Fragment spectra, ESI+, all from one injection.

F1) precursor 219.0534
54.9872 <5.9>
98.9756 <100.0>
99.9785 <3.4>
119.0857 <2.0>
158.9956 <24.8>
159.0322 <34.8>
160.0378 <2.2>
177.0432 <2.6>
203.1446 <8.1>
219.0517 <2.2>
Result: Likely metal adduct ion. RT 9 s.

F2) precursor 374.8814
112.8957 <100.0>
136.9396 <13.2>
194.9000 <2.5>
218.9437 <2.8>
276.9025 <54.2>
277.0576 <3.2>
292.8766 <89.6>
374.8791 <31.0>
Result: Likely inorganic or metal-containing ion. RT 24 s.

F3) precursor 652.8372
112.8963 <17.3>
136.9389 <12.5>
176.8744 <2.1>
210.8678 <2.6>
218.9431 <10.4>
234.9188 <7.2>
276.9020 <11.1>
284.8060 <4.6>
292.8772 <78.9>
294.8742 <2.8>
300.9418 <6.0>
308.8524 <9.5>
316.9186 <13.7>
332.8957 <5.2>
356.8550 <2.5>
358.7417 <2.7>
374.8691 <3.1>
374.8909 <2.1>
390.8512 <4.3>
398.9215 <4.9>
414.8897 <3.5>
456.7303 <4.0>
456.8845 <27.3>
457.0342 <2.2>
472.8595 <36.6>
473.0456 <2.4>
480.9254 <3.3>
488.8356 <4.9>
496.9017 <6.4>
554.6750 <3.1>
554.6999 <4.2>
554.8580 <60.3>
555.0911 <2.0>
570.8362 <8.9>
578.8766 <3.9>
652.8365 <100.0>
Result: Likely inorganic or metal-containing ion. RT 26 s.

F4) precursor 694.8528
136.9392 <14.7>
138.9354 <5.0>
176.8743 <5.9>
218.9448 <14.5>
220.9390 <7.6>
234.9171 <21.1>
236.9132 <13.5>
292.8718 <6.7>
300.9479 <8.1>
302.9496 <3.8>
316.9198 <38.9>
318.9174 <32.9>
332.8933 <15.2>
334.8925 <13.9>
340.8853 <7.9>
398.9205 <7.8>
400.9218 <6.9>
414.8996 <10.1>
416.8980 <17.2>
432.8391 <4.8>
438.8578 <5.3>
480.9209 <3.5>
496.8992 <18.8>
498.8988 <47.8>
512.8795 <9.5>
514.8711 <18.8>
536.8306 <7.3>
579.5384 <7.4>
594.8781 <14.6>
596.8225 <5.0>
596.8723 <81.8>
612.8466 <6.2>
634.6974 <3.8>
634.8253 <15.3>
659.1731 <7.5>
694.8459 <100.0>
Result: Likely inorganic or metal-containing ion. RT 27 s.

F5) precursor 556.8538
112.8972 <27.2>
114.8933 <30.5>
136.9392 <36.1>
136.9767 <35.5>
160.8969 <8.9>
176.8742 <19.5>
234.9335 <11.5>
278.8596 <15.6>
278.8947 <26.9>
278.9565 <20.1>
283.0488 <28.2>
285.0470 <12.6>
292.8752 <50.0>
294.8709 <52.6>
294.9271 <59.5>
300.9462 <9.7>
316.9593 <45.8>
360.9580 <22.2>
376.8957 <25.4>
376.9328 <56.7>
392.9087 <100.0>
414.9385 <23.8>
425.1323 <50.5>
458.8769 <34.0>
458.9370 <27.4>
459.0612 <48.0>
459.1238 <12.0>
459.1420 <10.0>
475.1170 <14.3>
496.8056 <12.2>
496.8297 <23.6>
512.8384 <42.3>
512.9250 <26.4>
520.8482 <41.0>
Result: Losses from the precursor: C2H4O2 to 496.8297, H3PO4 to 458.8769. No formula scored well. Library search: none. RT 29 s.

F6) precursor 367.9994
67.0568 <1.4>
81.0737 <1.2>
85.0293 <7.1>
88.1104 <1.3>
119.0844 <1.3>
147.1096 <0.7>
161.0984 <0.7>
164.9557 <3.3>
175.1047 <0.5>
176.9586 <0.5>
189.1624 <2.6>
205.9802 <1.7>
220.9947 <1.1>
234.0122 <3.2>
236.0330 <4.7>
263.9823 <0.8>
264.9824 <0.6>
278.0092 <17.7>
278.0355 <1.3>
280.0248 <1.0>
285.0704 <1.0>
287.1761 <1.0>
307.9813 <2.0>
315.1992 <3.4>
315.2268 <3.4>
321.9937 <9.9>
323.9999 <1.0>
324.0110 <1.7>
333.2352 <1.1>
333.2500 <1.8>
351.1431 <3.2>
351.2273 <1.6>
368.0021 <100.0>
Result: Losses from the precursor: CH2O2 to 321.9937. Small ions: 85.0293 C4H5O2+. No formula scored well. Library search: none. RT 35 s.

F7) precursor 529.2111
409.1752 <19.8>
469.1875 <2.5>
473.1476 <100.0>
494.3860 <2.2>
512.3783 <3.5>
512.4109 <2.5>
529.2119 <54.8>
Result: Losses from the precursor: C4H8 to 473.1476. Ranked ion formulas (unconfirmed): C32H30N2NaO4+ (score 0.60, explains 63%). Top candidate: [M+Na]+ of C32H30N2O4. Assuming C32H30N2NaO4+: peaks explained: 473.1476 C28H22N2NaO4+, 409.1752 C26H26NaO3+. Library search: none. RT 54 s.

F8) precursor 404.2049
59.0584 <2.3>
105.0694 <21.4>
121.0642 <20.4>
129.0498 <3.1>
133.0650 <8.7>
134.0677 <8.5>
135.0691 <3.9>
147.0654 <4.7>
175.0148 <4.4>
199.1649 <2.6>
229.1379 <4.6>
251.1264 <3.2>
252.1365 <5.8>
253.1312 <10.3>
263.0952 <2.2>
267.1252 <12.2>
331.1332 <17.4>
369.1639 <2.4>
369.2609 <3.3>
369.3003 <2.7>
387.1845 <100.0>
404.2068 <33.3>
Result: Best ion formula, uncertain: C22H30NO6+. Some main peaks are unassigned, so the spectrum may be mixed. RT 56 s.

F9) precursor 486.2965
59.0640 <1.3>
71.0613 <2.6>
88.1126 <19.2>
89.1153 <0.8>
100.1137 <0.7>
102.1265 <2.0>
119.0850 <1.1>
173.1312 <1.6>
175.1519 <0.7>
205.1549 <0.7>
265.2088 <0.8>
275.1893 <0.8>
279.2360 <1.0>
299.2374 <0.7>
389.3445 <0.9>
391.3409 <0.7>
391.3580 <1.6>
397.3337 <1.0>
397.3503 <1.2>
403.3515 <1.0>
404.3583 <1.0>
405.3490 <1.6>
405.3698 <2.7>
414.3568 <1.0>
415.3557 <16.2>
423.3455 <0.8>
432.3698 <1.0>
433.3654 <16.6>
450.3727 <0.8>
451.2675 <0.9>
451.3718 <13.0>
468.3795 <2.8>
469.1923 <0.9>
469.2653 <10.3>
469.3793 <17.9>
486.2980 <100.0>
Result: Small ions: 119.0850 C9H11+, 88.1126 C5H14N+, 71.0613 C3H7N2+. No formula scored well. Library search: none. RT 59 s.

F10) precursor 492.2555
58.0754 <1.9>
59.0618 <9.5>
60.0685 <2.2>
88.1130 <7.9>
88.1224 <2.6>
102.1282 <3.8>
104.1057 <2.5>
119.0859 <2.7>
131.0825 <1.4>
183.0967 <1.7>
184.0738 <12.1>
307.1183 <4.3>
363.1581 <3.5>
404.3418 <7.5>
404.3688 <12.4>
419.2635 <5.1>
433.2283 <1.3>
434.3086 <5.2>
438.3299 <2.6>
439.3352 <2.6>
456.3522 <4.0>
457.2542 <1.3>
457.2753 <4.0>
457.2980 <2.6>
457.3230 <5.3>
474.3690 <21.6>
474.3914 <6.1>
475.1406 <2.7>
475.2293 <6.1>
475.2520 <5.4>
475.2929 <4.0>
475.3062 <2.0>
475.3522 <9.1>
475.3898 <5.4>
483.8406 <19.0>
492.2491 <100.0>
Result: Losses from the precursor: NH3 to 475.2293. Small ions: 119.0859 C9H11+, 102.1282 C6H16N+, 88.1130 C5H14N+. No formula scored well. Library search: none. RT 62 s.

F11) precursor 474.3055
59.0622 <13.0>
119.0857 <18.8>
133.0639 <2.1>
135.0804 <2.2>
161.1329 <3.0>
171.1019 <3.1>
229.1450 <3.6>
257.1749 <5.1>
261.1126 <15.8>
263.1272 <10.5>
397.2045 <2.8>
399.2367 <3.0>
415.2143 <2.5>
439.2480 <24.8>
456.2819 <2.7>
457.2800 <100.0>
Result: Losses from the precursor: NH3 to 457.2800. Small ions: 119.0857 C9H11+. No formula scored well. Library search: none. RT 64 s.

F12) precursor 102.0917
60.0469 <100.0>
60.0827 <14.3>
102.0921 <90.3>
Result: Best ion formula, uncertain: C5H12NO+. RT 65 s.

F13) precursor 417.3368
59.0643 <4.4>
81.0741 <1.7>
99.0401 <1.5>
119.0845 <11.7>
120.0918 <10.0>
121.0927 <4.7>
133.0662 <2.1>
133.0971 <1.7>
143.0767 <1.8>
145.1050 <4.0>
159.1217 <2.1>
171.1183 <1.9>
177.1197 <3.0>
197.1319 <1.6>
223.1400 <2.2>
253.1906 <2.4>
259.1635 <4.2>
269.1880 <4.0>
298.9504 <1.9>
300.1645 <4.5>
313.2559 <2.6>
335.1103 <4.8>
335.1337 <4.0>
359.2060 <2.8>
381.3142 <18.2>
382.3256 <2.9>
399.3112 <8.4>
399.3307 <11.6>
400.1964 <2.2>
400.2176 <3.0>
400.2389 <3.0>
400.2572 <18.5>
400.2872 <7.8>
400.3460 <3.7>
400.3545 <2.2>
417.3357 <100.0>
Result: Ion formula C27H45O3+; adduct and structure open. RT 69 s.

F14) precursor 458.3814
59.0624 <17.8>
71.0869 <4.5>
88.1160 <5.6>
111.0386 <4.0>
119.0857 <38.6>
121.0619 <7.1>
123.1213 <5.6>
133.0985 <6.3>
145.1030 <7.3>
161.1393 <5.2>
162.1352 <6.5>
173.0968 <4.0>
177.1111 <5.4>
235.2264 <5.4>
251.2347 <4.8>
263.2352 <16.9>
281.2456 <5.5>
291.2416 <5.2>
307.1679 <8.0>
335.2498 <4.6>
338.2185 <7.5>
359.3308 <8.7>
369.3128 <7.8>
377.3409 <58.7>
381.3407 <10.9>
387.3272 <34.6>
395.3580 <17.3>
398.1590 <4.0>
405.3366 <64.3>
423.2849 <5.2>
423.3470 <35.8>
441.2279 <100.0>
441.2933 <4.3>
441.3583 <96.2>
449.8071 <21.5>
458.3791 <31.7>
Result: Small ions: 161.1393 C6H17N4O+, 119.0857 C9H11+. No formula scored well. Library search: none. RT 69 s.

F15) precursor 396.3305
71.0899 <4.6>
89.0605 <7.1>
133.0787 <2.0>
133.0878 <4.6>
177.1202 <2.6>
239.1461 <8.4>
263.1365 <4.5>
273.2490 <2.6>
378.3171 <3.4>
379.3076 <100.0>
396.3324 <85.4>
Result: Best ion formula, uncertain: C20H46NO6+. A better scan would help confirm this. RT 74 s.
Possible structures for C20H42O6 [M+NH4]+ (probability): 2-[2-[2-[2-(2-decoxyethoxy)ethoxy]ethoxy]ethoxy]ethanol, CCCCCCCCCCOCCOCCOCCOCCOCCO: 0.16 | CC(C)CCCCCCCOCCOCCOCCOCCOCCO: 0.05 | something else: 0.79
Assigned peaks: 396.3324 precursor | 379.3076 C20H43O6+ loss of NH3 | 89.0605 C4H9O2+

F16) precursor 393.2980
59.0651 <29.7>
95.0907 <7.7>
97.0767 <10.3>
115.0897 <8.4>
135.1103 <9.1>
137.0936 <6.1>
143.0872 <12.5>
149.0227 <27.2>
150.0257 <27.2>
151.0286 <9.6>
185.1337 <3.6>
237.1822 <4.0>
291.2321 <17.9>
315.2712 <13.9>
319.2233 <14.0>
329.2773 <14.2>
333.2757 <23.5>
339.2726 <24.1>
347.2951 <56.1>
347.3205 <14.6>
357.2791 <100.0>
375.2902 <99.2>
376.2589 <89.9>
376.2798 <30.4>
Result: Losses from the precursor: C2H4O2 to 333.2757. Ranked ion formulas (unconfirmed): C24H41O4+ (score 0.73, explains 45%). Assuming C24H41O4+: main product ions: 375.2902 C24H39O3+, 357.2791 C24H37O2+, 347.2951 C23H39O2+, 291.2321 C19H31O2+, 149.0227 C8H5O3+. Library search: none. RT 78 s.

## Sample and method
Study design: Plasma from bariatric weight loss clinic patients with different glycemic status (normoglycemic, pre-diabetic, diabetic) and with or without neuropathy was profiled by untargeted metabolomics. The design allows comparing glycemic groups and neuropathy status.
Method: reversed-phase LC-MS positive mode QTOF
Run type: pooled QC
Study: Metabolomics Workbench ST000743 - GNPS - Metabolomics of bariatric weight loss
